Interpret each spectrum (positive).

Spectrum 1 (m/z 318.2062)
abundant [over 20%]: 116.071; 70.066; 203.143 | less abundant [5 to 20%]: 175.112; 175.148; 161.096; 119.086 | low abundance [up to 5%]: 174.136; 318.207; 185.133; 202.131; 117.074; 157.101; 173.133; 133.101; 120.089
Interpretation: Fragments with one fitting formula: 119.086 C9H11+, 116.071 C5H10NO2+, 70.066 C4H8N+. Possible markers: 70.066 (proline immonium). RT 1799 s.

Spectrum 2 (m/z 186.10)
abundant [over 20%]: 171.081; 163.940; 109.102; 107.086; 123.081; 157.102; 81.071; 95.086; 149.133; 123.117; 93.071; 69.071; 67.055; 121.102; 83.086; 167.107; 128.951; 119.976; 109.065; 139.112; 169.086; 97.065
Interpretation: Fragments with one fitting formula: 123.117 C9H15+, 123.081 C8H11O+, 121.102 C9H13+, 109.102 C8H13+, 109.065 C7H9O+, 107.086 C8H11+, 95.086 C7H11+, 93.071 C7H9+, 83.086 C6H11+, 81.071 C6H9+, 69.071 C5H9+, 67.055 C5H7+. RT 1791 s.

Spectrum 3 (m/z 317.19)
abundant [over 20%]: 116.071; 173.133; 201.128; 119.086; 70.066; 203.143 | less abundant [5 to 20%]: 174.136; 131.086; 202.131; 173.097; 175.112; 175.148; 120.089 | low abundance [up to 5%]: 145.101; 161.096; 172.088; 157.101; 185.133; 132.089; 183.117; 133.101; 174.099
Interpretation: Fragments with one fitting formula: 173.133 C13H17+, 131.086 C10H11+, 119.086 C9H11+, 116.071 C5H10NO2+, 70.066 C4H8N+. Possible markers: 70.066 (proline immonium). RT 1799 s.

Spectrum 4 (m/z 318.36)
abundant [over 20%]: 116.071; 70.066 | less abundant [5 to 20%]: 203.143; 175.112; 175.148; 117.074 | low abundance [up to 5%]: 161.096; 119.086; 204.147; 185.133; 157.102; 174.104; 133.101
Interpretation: Fragments with one fitting formula: 116.071 C5H10NO2+, 70.066 C4H8N+. Possible markers: 70.066 (proline immonium). RT 1792 s.

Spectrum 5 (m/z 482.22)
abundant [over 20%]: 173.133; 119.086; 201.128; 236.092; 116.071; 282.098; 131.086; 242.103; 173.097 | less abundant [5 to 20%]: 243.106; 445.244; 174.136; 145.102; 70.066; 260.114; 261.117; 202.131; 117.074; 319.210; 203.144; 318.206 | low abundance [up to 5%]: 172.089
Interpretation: Fragments with one fitting formula: 173.133 C13H17+, 145.102 C11H13+, 131.086 C10H11+, 119.086 C9H11+, 116.071 C5H10NO2+, 70.066 C4H8N+. RT 1800 s.

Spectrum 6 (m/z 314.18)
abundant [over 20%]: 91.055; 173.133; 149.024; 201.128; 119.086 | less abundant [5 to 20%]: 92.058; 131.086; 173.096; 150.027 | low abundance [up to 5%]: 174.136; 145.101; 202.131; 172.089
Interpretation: Fragments with one fitting formula: 119.086 C9H11+, 91.055 C7H7+. Possible markers: 91.055 (benzyl or tropylium). RT 1796 s.

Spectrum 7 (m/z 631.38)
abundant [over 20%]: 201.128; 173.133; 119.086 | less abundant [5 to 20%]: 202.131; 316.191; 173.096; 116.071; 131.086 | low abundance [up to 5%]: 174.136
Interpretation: Fragments with one fitting formula: 173.133 C13H17+, 131.086 C10H11+, 119.086 C9H11+, 116.071 C5H10NO2+. RT 1801 s.

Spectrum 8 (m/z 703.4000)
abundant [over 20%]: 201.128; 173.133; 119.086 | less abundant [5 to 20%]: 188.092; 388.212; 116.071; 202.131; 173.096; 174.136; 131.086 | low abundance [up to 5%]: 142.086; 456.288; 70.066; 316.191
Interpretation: Fragments with one fitting formula: 173.133 C13H17+, 131.086 C10H11+, 119.086 C9H11+, 116.071 C5H10NO2+. RT 1797 s.

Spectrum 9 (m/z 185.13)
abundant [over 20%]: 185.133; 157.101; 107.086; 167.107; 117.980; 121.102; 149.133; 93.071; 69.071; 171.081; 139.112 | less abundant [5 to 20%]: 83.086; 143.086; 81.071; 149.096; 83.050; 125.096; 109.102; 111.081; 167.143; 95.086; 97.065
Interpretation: Fragments with one fitting formula: 125.096 C8H13O+, 121.102 C9H13+, 111.081 C7H11O+, 109.102 C8H13+, 107.086 C8H11+, 97.065 C6H9O+, 95.086 C7H11+, 93.071 C7H9+, 83.086 C6H11+, 83.050 C5H7O+, 81.071 C6H9+, 69.071 C5H9+. RT 1797 s.

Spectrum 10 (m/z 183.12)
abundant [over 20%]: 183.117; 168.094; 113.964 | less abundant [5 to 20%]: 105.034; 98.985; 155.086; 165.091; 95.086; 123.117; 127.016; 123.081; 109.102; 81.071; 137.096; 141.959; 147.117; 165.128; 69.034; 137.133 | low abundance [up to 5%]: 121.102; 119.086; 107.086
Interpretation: Fragments with one fitting formula: 137.133 C10H17+, 123.117 C9H15+, 121.102 C9H13+, 109.102 C8H13+, 107.086 C8H11+, 95.086 C7H11+, 81.071 C6H9+. RT 1788 s.

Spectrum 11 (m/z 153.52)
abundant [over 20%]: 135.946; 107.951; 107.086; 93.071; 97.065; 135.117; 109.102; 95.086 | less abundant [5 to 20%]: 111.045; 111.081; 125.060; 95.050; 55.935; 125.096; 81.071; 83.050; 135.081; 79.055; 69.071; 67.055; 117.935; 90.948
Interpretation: No annotation. RT 1790 s.

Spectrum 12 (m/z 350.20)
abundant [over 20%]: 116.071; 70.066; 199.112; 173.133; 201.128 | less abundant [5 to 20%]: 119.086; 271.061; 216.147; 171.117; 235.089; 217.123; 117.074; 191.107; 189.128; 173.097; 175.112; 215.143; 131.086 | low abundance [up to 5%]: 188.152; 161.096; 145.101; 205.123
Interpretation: Fragments with one fitting formula: 173.133 C13H17+, 171.117 C13H15+, 131.086 C10H11+, 119.086 C9H11+, 116.071 C5H10NO2+, 70.066 C4H8N+. Possible markers: 70.066 (proline immonium). RT 1800 s.

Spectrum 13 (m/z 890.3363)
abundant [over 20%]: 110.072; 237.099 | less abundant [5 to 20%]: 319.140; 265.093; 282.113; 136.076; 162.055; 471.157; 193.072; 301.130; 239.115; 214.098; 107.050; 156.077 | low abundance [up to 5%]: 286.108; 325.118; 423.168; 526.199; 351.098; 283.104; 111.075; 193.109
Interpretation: Fragments with one fitting formula: 156.077 C6H10N3O2+, 110.072 C5H8N3+, 107.050 C7H7O+. Possible markers: 110.072 (histidine immonium). RT 1799 s.

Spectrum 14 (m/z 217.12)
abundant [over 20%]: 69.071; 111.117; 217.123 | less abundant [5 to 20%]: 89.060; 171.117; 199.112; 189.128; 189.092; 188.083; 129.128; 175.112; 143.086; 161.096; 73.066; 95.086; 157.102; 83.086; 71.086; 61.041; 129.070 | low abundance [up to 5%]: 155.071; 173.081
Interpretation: Fragments with one fitting formula: 143.086 C11H11+, 129.128 C8H17O+, 111.117 C8H15+, 95.086 C7H11+, 89.060 C4H9O2+, 83.086 C6H11+, 73.066 C4H9O+, 71.086 C5H11+, 69.071 C5H9+. Possible markers: 89.060 (polyethylene glycol unit). RT 1793 s.

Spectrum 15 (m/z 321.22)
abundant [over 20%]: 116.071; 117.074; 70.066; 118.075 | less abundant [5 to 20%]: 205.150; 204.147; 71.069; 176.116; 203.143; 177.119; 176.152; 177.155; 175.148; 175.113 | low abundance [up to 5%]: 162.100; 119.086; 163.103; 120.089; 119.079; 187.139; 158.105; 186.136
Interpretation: Fragments with one fitting formula: 116.071 C5H10NO2+, 70.066 C4H8N+. Possible markers: 70.066 (proline immonium). RT 1790 s.

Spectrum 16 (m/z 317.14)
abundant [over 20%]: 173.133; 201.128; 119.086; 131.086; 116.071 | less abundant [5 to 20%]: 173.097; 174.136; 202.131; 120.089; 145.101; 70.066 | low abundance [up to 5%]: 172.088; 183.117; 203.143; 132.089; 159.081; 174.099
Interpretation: Fragments with one fitting formula: 173.133 C13H17+, 145.101 C11H13+, 131.086 C10H11+, 119.086 C9H11+, 116.071 C5H10NO2+, 70.066 C4H8N+. RT 1793 s.

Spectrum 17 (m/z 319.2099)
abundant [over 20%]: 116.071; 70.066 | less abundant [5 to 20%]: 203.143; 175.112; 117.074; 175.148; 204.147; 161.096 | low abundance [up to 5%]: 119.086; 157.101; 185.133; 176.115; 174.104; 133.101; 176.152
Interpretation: Ion formula probably C19H28NO3+. The selected precursor is its M+1 isotope peak. RT 1791 s.

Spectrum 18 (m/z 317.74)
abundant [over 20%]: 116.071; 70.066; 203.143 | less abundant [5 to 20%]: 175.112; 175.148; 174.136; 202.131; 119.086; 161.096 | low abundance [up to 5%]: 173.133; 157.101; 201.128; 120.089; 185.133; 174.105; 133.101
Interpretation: Fragments with one fitting formula: 116.071 C5H10NO2+, 70.066 C4H8N+. Possible markers: 70.066 (proline immonium). RT 1798 s.

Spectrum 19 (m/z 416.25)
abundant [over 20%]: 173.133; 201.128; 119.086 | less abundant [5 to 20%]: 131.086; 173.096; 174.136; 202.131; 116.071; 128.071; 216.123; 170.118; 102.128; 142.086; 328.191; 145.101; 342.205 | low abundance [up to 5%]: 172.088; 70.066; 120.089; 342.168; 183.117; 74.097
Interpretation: Fragments with one fitting formula: 173.133 C13H17+, 145.101 C11H13+, 131.086 C10H11+, 119.086 C9H11+, 116.071 C5H10NO2+, 102.128 C6H16N+. RT 1794 s.

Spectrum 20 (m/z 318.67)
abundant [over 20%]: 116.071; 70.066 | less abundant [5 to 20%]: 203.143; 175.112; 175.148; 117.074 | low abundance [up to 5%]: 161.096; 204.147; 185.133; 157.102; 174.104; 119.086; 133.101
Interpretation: Fragments with one fitting formula: 116.071 C5H10NO2+, 70.066 C4H8N+. Possible markers: 70.066 (proline immonium). RT 1801 s.

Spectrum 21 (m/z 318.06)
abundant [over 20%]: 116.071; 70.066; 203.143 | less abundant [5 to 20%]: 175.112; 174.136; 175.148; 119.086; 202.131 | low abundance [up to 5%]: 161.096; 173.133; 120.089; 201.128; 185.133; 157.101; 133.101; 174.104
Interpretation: Fragments with one fitting formula: 116.071 C5H10NO2+, 70.066 C4H8N+. Possible markers: 70.066 (proline immonium). RT 1796 s.

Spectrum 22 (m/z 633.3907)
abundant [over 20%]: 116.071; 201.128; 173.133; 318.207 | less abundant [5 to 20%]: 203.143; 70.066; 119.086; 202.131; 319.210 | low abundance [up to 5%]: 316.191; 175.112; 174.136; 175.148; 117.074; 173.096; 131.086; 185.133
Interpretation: Fragments with one fitting formula: 173.133 C13H17+, 119.086 C9H11+, 116.071 C5H10NO2+, 70.066 C4H8N+. Possible markers: 70.066 (proline immonium). RT 1801 s.

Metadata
Sample origin: Aspergillus aculeatus
Mass spectrometer: Q Exactive
Study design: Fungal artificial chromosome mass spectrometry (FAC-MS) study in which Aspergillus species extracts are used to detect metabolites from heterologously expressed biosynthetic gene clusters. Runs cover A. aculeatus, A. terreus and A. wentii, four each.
Data set: FAC-MS A terreus
MassIVE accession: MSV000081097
